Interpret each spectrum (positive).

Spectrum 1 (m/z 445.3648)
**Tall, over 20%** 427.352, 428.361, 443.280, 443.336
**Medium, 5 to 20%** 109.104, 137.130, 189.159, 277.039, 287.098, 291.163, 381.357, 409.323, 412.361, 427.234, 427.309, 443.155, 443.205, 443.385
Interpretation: Tentative composition C29H49O3+. This scan alone may not settle the call. Some main peaks are unassigned, so the spectrum may be mixed. It comes off at 497 s.

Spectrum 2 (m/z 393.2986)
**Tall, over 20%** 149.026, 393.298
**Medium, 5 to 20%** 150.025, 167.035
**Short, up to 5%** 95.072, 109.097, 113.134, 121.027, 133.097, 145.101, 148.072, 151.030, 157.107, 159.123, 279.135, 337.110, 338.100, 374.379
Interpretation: Tentative composition C24H41O4+. This scan alone may not settle the call. It comes off at 502 s.

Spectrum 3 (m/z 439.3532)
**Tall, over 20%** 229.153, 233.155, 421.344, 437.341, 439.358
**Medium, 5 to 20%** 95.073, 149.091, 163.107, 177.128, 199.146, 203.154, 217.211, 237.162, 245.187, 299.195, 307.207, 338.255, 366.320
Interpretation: Tentative composition C30H47O2+. This scan alone may not settle the call. It comes off at 502 s.

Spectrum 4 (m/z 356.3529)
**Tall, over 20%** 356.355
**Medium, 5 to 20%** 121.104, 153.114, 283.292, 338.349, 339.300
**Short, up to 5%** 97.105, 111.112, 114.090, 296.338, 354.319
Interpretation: Ion formula C22H46NO2+; adduct and structure open. This scan alone may not settle the call. It comes off at 505 s.

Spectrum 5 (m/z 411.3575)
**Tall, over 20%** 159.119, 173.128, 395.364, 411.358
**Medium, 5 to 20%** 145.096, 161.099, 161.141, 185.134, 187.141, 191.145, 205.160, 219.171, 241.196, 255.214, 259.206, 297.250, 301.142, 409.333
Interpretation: By mass alone: 161.141 C6H17N4O+. It comes off at 505 s.

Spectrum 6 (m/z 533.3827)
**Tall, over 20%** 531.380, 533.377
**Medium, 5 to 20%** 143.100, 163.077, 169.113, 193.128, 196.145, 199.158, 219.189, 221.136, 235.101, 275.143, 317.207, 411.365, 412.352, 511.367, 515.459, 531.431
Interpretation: Tentative composition C30H54NaO6+. This ion alone may not settle the call. It comes off at 512 s.

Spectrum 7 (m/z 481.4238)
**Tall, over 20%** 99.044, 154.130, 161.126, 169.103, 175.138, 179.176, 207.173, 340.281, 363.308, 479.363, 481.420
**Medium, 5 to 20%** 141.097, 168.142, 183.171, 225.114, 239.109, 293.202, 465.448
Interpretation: Tentative composition C30H57O4+. This ion alone may not settle the call. Some main peaks are unassigned, so the spectrum may be mixed. It comes off at 512 s.

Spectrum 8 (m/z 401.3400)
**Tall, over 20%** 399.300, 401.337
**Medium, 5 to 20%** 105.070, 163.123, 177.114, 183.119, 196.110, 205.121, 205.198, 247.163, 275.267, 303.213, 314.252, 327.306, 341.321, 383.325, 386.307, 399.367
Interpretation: Tentative composition C27H45O2+. It comes off at 514 s.

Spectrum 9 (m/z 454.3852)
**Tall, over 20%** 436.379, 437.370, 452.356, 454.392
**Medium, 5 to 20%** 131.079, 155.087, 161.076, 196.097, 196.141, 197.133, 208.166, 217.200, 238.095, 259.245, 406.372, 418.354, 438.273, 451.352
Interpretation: Ion formula C27H52NO4+; adduct and structure open. This scan alone may not settle the call. (p = 0.92). It comes off at 515 s.
Fragment ions: 454.392: C27H52NO4+ precursor; 436.379: C27H50NO3+ (loss of H2O); 406.372: C26H48NO2+ (loss of CH4O2); 197.133: C15H17+; 196.097: C10H14NO3+; 155.087: C12H11+

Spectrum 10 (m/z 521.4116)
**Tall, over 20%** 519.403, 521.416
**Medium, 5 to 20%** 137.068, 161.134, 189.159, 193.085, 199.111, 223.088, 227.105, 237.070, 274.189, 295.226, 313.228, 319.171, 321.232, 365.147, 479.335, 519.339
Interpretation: Tentative composition C30H58NaO5+. This ion alone may not settle the call. It comes off at 516 s.

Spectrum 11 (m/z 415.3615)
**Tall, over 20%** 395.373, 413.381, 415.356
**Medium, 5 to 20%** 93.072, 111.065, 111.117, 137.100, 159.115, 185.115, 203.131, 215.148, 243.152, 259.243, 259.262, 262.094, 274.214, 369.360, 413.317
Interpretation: Neutral losses: CH2O2 to 369.360. By mass alone: 111.117 C8H15+, 111.065 C4H7N4+. It comes off at 517 s.

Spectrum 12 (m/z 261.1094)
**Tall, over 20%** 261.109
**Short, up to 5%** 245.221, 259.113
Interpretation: Tentative composition C13H18NaO4+. This ion alone may not settle the call. It comes off at 519 s.

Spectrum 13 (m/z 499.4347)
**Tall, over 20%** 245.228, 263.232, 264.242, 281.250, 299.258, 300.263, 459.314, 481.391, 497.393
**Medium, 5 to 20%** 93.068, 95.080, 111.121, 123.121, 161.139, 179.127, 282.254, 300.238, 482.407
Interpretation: Tentative composition C30H59O5+. It comes off at 519 s.

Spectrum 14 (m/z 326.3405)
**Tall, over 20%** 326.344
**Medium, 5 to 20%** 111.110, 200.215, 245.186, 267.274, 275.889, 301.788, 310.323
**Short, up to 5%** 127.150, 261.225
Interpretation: Ion formula C21H44NO+; adduct and structure open. This scan alone may not settle the call. It comes off at 519 s.

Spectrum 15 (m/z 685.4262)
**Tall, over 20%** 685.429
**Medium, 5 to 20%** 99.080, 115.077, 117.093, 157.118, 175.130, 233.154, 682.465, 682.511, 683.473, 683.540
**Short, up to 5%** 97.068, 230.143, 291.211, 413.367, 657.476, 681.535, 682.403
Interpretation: Tentative composition C42H63NaO4P+. This ion alone may not settle the call. It comes off at 520 s.

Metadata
Organism: Homo sapiens
MS platform: maXis
Material: skin swab
Clinical group: deceased
Method: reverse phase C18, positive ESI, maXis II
Extract: 80% methanol
Treatment: decomposition of donor body outdoors
Project: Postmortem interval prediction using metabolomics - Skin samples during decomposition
